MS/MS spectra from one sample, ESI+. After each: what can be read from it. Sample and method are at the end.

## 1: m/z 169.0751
- 63.0225=100.0 "C5H3+"
- 89.0366=54.8 "C7H5+ loss of C4H4N2"
- 51.0220=50.6 "C4H3+"
- 65.0379=46.7 "C5H5+"
- 62.0145=33.7
- 115.0509=21.4
- 114.0464=20.5
- 140.0474=15.9 "C10H6N+ loss of CH3N"
- 113.0375=15.3 "C9H5+ loss of C2H4N2"
- 76.0278=14.9
- 90.0437=14.0
- 141.0521=11.1
- 75.0231=9.2
- 88.0298=8.9
- 87.0204=7.7
- 74.0124=5.4
- 88.0135=5.2
- 61.0074=4.0
-> Tentatively Norharman, c1ccc2c(c1)[nH]c1cnccc12 (C11H8N2, [M+H]+). Estimated probability 0.53. Retention time: 63 s.
Candidates for C11H8N2 [M+H]+, with the chance of each: Norharman, c1ccc2c(c1)[nH]c1cnccc12: 0.53; C1=Cc2c[nH]c3cccc(c23)C=N1: 0.04; something else: 0.43

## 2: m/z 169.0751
- 63.0219=100.0 "C5H3+"
- 89.0376=85.3 "C7H5+ loss of C4H4N2"
- 65.0388=70.0 "C5H5+"
- 51.0222=56.8 "C4H3+"
- 115.0528=38.1 "C9H7+ loss of C2H2N2"
- 113.0397=31.2 "C9H5+ loss of C2H4N2"
- 88.0281=21.1
- 141.0490=17.9
- 76.0311=15.8
- 87.0215=15.6
- 50.0131=15.2
- 114.0456=14.8
- 74.0127=14.8
- 62.0142=14.5
- 86.0130=13.4
- 64.0230=12.3
- 99.0208=11.2
- 140.0465=9.9
-> Tentatively Norharman, c1ccc2c(c1)[nH]c1cnccc12 (C11H8N2, [M+H]+). Estimated probability 0.53. Retention time: 63 s.
Candidates for C11H8N2 [M+H]+, with the chance of each: Norharman, c1ccc2c(c1)[nH]c1cnccc12: 0.53; C1=Cc2c[nH]c3cccc(c23)C=N1: 0.04; something else: 0.43

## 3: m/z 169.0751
- 63.0227=100.0 "C5H3+"
- 89.0377=87.9 "C7H5+ loss of C4H4N2"
- 115.0518=47.6
- 65.0384=46.6 "C5H5+"
- 113.0390=30.6 "C9H5+ loss of C2H4N2"
- 88.0301=22.6
- 75.0201=21.9
- 74.0140=17.6
- 140.0485=14.6 "C10H6N+ loss of CH3N"
- 114.0461=13.5
- 87.0220=10.9
- 90.0413=10.8
- 76.0323=10.6
- 86.0145=10.4
- 77.0352=10.1
- 142.0656=8.5 "C10H8N+ loss of HCN"
- 51.0235=7.5 "C4H3+"
- 77.0221=7.5
-> Tentatively Norharman, c1ccc2c(c1)[nH]c1cnccc12 (C11H8N2, [M+H]+). Estimated probability 0.53. Retention time: 64 s.
Candidates for C11H8N2 [M+H]+, with the chance of each: Norharman, c1ccc2c(c1)[nH]c1cnccc12: 0.53; C1=Cc2c[nH]c3cccc(c23)C=N1: 0.04; something else: 0.43

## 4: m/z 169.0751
- 63.0219=100.0 "C5H3+"
- 89.0371=69.8 "C7H5+ loss of C4H4N2"
- 115.0527=43.4 "C9H7+ loss of C2H2N2"
- 62.0145=34.3
- 51.0226=28.1 "C4H3+"
- 113.0357=26.5
- 65.0377=20.7 "C5H5+"
- 86.0206=19.4
- 64.0174=15.8 "C4H2N+"
- 87.0179=15.7
- 116.0582=12.6
- 74.0112=12.2
- 90.0457=11.2
- 114.0452=10.0
- 129.0443=9.5 "C8H5N2+ loss of C3H4"
- 88.0273=9.1
- 76.0262=8.6
- 77.0359=7.9
-> Tentatively Norharman, c1ccc2c(c1)[nH]c1cnccc12 (C11H8N2, [M+H]+). Estimated probability 0.51. Retention time: 64 s.
Candidates for C11H8N2 [M+H]+, with the chance of each: Norharman, c1ccc2c(c1)[nH]c1cnccc12: 0.51; C1=Cc2c[nH]c3cccc(c23)C=N1: 0.04; something else: 0.45

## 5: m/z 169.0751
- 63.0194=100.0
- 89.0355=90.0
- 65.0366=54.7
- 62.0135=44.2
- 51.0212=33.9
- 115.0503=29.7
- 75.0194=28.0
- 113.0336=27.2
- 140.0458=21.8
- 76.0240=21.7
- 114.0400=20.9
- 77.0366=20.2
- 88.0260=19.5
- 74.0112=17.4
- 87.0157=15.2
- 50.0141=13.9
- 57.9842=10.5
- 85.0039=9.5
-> Composition C11H9N2+; not identified further. A better scan would help confirm this. Much of the strong signal is not assigned to this ion. Retention time: 65 s.

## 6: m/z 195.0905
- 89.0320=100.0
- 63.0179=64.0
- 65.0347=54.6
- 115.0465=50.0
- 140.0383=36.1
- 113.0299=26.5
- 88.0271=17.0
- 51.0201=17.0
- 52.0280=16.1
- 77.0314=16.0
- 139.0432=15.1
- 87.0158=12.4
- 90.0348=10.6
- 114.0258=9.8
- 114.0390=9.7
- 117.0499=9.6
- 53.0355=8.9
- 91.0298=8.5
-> Composition C13H11N2+; not identified further. A better scan would help confirm this. Much of the strong signal is not assigned to this ion. Retention time: 66 s.

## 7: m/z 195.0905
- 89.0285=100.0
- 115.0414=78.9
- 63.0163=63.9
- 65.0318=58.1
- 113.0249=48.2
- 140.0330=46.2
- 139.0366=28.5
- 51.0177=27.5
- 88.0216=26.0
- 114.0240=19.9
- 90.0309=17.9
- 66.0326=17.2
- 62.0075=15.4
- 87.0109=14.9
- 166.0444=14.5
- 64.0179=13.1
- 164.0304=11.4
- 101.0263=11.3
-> Composition C13H11N2+; not identified further. A better scan would help confirm this. Much of the strong signal is not assigned to this ion. Retention time: 66 s.

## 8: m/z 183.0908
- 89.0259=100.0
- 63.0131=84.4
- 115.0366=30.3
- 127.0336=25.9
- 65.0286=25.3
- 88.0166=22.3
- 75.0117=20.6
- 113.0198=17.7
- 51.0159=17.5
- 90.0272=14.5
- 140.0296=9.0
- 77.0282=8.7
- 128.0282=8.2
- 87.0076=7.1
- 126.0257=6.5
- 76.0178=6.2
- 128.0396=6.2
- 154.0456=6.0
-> Composition C12H11N2+; not identified further. A better scan would help confirm this. Much of the strong signal is not assigned to this ion. Retention time: 66 s.

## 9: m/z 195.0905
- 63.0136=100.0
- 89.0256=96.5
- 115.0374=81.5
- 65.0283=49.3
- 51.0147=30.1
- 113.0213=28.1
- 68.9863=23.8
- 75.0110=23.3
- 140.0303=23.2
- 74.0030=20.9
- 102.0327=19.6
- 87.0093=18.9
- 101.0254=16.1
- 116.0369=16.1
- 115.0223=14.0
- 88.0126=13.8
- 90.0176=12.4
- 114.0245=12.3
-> Composition C13H11N2+; not identified further. A better scan would help confirm this. Much of the strong signal is not assigned to this ion. Retention time: 67 s.

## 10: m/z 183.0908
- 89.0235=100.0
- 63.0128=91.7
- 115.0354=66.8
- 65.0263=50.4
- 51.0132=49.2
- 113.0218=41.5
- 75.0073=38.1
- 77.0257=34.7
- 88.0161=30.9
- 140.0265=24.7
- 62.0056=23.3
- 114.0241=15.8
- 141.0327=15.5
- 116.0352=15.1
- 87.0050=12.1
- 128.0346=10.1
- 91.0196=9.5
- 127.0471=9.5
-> Composition C12H11N2+; not identified further. A better scan would help confirm this. Much of the strong signal is not assigned to this ion. Retention time: 67 s.

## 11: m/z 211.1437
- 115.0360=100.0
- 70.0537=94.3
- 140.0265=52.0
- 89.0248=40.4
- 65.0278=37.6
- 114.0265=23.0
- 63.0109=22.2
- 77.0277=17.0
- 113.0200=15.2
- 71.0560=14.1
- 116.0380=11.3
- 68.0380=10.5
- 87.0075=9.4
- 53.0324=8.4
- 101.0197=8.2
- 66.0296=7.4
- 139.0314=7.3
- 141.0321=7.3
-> Tentative composition C11H19N2O2+. A better scan would help confirm this. Much of the strong signal is not assigned to this ion. Retention time: 67 s.

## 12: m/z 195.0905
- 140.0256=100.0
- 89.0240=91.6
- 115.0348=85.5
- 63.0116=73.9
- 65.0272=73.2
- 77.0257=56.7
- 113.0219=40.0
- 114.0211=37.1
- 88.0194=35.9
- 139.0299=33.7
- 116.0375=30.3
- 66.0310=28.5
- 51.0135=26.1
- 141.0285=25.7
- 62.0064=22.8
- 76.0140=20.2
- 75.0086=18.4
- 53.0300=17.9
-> Composition C13H11N2+; not identified further. A better scan would help confirm this. Much of the strong signal is not assigned to this ion. Retention time: 67 s.

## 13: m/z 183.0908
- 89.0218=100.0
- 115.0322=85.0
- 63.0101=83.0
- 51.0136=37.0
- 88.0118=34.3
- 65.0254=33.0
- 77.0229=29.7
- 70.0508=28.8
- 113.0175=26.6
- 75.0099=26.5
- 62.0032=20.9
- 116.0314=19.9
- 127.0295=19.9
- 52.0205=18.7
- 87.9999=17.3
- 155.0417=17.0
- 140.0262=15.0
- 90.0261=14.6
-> Composition C12H11N2+; not identified further. A better scan would help confirm this. Much of the strong signal is not assigned to this ion. Retention time: 68 s.

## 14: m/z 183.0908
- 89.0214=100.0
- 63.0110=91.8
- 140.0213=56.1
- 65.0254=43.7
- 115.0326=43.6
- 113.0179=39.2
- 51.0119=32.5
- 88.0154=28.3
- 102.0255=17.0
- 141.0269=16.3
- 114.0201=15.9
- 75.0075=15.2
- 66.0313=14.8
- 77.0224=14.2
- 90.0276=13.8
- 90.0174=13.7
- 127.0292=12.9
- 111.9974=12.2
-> Composition C12H11N2+; not identified further. A better scan would help confirm this. Much of the strong signal is not assigned to this ion. Retention time: 68 s.

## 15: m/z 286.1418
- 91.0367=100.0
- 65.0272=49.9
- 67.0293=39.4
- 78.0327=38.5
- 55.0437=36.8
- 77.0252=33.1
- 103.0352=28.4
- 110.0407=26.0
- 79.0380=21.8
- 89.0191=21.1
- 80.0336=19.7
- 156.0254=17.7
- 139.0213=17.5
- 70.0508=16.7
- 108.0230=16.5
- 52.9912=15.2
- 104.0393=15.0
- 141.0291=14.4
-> By mass alone: 79.0380 C2H7O3+, 67.0293 C3H3N2+. No confident formula. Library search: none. Retention time: 68 s.

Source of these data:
Organism or sample type: Antarctic bacteria
Mass spectrometer: Agilent QTOF
Preparation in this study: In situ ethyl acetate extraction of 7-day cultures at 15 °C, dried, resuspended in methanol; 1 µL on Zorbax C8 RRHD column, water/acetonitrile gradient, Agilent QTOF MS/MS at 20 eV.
Medium: YES
Data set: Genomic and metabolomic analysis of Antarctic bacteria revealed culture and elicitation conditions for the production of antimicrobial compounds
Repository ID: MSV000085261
